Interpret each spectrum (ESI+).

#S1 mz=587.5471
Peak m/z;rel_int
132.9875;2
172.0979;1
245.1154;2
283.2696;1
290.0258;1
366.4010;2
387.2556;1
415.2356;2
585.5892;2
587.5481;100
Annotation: The ion is C36H72N2NaO2+. Another ion of the same compound would help confirm this. Eluted at 12.3 min.

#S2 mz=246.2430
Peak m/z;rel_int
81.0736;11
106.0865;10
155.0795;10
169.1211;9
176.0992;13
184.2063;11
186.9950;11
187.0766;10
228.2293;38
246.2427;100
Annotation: Best ion formula, uncertain: C14H32NO2+. Eluted at 4.5 min.

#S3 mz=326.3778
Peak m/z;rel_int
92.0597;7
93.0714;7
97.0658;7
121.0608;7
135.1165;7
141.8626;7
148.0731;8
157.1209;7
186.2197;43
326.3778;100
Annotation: Best ion formula, uncertain: C22H48N+. This scan alone may not settle the call. Eluted at 7.2 min.

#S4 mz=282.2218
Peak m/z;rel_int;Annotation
91.0535;3;
106.0664;4;
134.0967;100;C9H12N+
135.0992;11;
149.0247;8;
170.0961;3;
210.1287;12;C15H16N+
211.1368;10;
212.1403;6;
282.2211;74;C20H28N+ (precursor)
Annotation: [M+H]+ of C20H27N; best candidate, uncertain: N-phenyl-4-(2,4,4-trimethylpentan-2-yl)aniline, CC(C)(C)CC(C)(C)c1ccc(Nc2ccccc2)cc1. Likely class: Benzene and substituted derivatives. Confidence 0.53. Eluted at 8.3 min.
Candidates for C20H27N [M+H]+, with the chance of each: N-phenyl-4-(2,4,4-trimethylpentan-2-yl)aniline, CC(C)(C)CC(C)(C)c1ccc(Nc2ccccc2)cc1 (0.53); DBDPA, CC(C)(C)c1ccc(Nc2ccc(C(C)(C)C)cc2)cc1 (0.10); 4-(2-methylheptan-2-yl)-N-phenylaniline, CCCCCC(C)(C)c1ccc(Nc2ccccc2)cc1 (0.06); something else (0.31)

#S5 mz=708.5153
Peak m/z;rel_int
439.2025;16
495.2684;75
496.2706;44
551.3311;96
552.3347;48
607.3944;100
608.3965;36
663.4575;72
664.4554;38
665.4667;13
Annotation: Tentative formulas, best first: C37H75NO9P+ (91% of fragment height). Neutral losses: C2H7N to 663.4575. Eluted at 9.3 min.

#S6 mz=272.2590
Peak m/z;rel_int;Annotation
88.0800;6;
100.0764;15;C5H10NO+
118.0852;10;C5H12NO2+
121.1025;6;C9H13+
143.0918;8;
153.0539;6;
251.8022;6;
254.2470;100;C16H32NO+
255.2491;23;
272.2573;21;C16H34NO2+ (precursor)
Annotation: Likely formula C16H33NO2 ([M+H]+, ion C16H34NO2+). Confidence 0.82. Eluted at 5.4 min.

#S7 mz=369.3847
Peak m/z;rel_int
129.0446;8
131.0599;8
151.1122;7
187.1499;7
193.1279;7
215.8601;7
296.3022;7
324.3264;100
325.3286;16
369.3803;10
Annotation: Tentative formulas, best first: C23H49N2O+ (51% of fragment height). Neutral losses: C2H7N to 324.3264. Eluted at 7.1 min.

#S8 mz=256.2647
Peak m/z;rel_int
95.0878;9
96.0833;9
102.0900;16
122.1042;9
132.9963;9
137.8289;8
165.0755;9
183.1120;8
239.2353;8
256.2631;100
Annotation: Best ion formula, uncertain: C16H34NO+. Eluted at 7.8 min.

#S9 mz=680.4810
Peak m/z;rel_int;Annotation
439.2031;35;C26H32O4P+
495.2664;100;C30H40O4P+
496.2686;42;
551.3287;98;C34H48O4P+
552.3313;30;
553.3369;9;
607.3913;70;C38H56O4P+
608.3928;26;
663.4534;39;C42H64O4P+
664.4573;21;C41H63NO4P+
Annotation: Best ion formula, uncertain: C42H67NO4P+. Likely class: Organic phosphoric acids and derivatives. Confidence 0.86. Eluted at 11.0 min.

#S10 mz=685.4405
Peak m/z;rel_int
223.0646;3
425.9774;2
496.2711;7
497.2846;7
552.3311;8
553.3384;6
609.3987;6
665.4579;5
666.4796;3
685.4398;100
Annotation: Best ion formula, uncertain: C42H63NaO4P+. Another ion of the same compound would help confirm this. Eluted at 9.2 min.

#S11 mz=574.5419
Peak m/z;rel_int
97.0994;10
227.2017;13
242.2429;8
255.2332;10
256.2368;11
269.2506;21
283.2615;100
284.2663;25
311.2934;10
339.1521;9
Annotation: Tentative formulas, best first: C34H72NO5+ (52% of fragment height). Eluted at 10.6 min.

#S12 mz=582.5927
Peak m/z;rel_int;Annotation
89.0635;7;
281.2950;26;C18H37N2+
282.2789;100;C18H36NO+
283.2850;33;
299.3050;49;C18H39N2O+
300.3101;22;
537.5327;28;C34H69N2O2+
538.5408;9;
579.3558;11;
580.3547;7;
Annotation: [M+NH4]+ of C36H72N2O2; a weak lead is N-[2-(hexadecanoylamino)ethyl]octadecanamide, CCCCCCCCCCCCCCCCCC(=O)NCCNC(=O)CCCCCCCCCCCCCCC or something close to it. Confidence 0.67. Eluted at 11.3 min.
Candidates for C36H72N2O2 [M+NH4]+, with the chance of each: N-[2-(hexadecanoylamino)ethyl]octadecanamide, CCCCCCCCCCCCCCCCCC(=O)NCCNC(=O)CCCCCCCCCCCCCCC (0.67); something else (0.33)

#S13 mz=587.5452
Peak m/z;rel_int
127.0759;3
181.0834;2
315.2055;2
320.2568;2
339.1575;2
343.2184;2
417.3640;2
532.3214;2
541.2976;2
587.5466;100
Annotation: The ion is C36H72N2NaO2+. Another ion of the same compound would help confirm this. Eluted at 12.3 min.

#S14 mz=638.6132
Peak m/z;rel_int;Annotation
87.9833;8;
88.9799;7;
107.9706;7;
283.2659;85;C18H35O2+
284.2703;22;
302.1407;8;
311.2980;100;C20H39O2+
312.3036;15;
343.8867;7;
638.6116;47;C40H80NO4+ (precursor)
Annotation: Best ion formula, uncertain: C40H80NO4+. Confidence 0.64. Eluted at 9.5 min.

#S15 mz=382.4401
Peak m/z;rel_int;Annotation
133.0564;3;
150.0121;3;
154.0192;3;
165.1622;3;
212.2340;7;
214.2523;29;C14H32N+
242.2951;3;
307.2518;3;
324.3294;3;
382.4401;100;C26H56N+ (precursor)
Annotation: [M]+ of C26H56N; a weak lead is Didodecyl-dimethylammonium, CCCCCCCCCCCC[N+](C)(C)CCCCCCCCCCCC or something close to it. Confidence 0.58. Eluted at 8.1 min.
Candidates for C26H56N [M]+, with the chance of each: Didodecyl-dimethylammonium, CCCCCCCCCCCC[N+](C)(C)CCCCCCCCCCCC (0.41); something else (0.59)

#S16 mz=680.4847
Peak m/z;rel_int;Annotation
383.1468;12;
439.2059;18;C26H32O4P+
495.2686;100;C30H40O4P+
496.2697;16;
551.3318;72;C34H48O4P+
552.3334;34;
607.3944;51;C38H56O4P+
608.3992;31;
663.4567;26;C42H64O4P+
664.4612;15;
Annotation: Likely Tris(2,4-di-tert-butylphenyl)phosphate, CC(C)(C)c1ccc(OP(=O)(Oc2ccc(C(C)(C)C)cc2C(C)(C)C)Oc2ccc(C(C)(C)C)cc2C(C)(C)C)c(C(C)(C)C)c1 (C42H63O4P, [M+NH4]+). Likely class: Organic phosphoric acids and derivatives. Confidence 0.78. Eluted at 9.2 min.
Candidates for C42H63O4P [M+NH4]+, with the chance of each: Tris(2,4-di-tert-butylphenyl)phosphate, CC(C)(C)c1ccc(OP(=O)(Oc2ccc(C(C)(C)C)cc2C(C)(C)C)Oc2ccc(C(C)(C)C)cc2C(C)(C)C)c(C(C)(C)C)c1 (0.78); something else (0.22)

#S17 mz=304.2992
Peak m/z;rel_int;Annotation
59.9275;12;
84.9601;12;
91.0547;65;C7H7+
92.0581;12;
110.1091;11;
136.0910;13;
212.2375;100;C14H30N+
213.2437;20;
302.3074;14;
304.2979;33;C21H38N+ (precursor)
Annotation: [M]+ of C21H38N; a weak lead is Benzododecinium, CCCCCCCCCCCC[N+](C)(C)Cc1ccccc1 or something close to it. Likely class: Benzene and substituted derivatives. Confidence 0.61. Eluted at 6.3 min.
Candidates for C21H38N [M]+, with the chance of each: Benzododecinium, CCCCCCCCCCCC[N+](C)(C)Cc1ccccc1 (0.61); something else (0.39)

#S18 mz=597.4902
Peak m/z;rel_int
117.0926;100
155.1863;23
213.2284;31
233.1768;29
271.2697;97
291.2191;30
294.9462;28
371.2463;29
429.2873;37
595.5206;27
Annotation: By mass alone: 117.0926 C6H13O2+. Eluted at 9.7 min.

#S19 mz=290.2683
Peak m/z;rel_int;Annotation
88.0759;17;C4H10NO+
97.0267;7;
117.0607;8;
118.0865;8;C5H12NO2+
202.0831;8;
242.2485;100;C15H32NO+
243.2514;16;
272.2551;11;
288.2919;8;
290.2688;27;C16H36NO3+ (precursor)
Annotation: Best ion formula, uncertain: C16H36NO3+. Confidence 0.52. Eluted at 5.3 min.

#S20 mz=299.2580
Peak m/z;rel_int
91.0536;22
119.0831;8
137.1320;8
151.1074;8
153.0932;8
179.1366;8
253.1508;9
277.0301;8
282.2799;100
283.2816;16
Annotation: Unassigned. Eluted at 6.3 min.

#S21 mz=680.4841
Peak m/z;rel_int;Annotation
439.2052;25;C26H32O4P+
495.2681;100;C30H40O4P+
496.2707;32;
551.3301;87;C34H48O4P+
552.3325;39;
607.3937;62;C38H56O4P+
608.3976;33;
609.3954;11;
663.4572;47;C42H64O4P+
664.4564;24;C41H63NO4P+
Annotation: Best ion formula, uncertain: C42H67NO4P+. Likely class: Organic phosphoric acids and derivatives. Confidence 0.86. Eluted at 9.3 min.

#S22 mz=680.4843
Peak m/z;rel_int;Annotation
383.1385;14;C22H24O4P+
439.2051;16;C26H32O4P+
495.2702;100;C30H40O4P+
551.3355;78;
552.3362;27;
553.3325;12;
607.3940;58;C38H56O4P+
608.3983;29;
663.4545;33;C42H64O4P+
664.4573;23;C41H63NO4P+
Annotation: Best ion formula, uncertain: C42H67NO4P+. Likely class: Organic phosphoric acids and derivatives. Confidence 0.86. Eluted at 9.2 min.

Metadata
Mass spectrometer: maXis
Run type: blank
Method: RPLC positive mode, maXis impact HD
Title: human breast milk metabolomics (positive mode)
